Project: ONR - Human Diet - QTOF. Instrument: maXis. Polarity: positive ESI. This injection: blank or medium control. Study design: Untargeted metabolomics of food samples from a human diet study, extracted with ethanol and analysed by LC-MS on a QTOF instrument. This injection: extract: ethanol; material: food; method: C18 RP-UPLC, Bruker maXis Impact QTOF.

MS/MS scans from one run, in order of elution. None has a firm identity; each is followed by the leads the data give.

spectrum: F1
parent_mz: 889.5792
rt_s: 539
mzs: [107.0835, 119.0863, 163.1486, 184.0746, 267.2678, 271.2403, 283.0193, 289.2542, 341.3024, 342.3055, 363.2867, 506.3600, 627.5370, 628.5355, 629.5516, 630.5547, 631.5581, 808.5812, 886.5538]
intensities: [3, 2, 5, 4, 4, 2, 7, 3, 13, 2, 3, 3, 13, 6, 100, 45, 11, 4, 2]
A weak lead: PI 38:3, C47H85O13P, [M+H]+.
Peak formulas, by exact mass: 629.5516: C41H73O4+; 627.5370: C41H71O4+; 163.1486: C12H19+

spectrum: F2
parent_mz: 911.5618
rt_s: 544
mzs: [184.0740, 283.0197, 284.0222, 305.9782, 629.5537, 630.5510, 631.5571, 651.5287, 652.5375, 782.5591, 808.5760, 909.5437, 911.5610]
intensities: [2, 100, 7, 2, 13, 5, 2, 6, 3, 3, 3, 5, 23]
Ion C47H85NaO13P+, likely [M+Na]+ of C47H85O13P; structure open. Class: Glycerophospholipids.
Peak formulas, by exact mass: 911.5610: C47H85NaO13P+ (precursor); 283.0197: C6H13NaO9P+

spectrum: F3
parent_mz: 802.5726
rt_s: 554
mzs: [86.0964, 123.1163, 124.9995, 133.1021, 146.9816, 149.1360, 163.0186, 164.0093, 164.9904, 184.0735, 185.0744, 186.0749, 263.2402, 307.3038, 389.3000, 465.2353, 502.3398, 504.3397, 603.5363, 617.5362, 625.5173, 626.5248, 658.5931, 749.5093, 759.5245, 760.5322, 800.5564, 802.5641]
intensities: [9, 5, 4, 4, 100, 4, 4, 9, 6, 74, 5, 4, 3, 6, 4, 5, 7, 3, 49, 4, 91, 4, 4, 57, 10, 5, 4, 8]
Probably PE O-40:5, C45H82NO7P, as [M+Na]+. Another ion of the same compound would help confirm this.
Peak formulas, by exact mass: 802.5641: C45H82NNaO7P+ (precursor); 603.5363: C39H71O4+; 164.0093: C2H8NNaO4P+; 146.9816: C2H5NaO4P+; 123.1163: C9H15+; 86.0964: C5H12N+
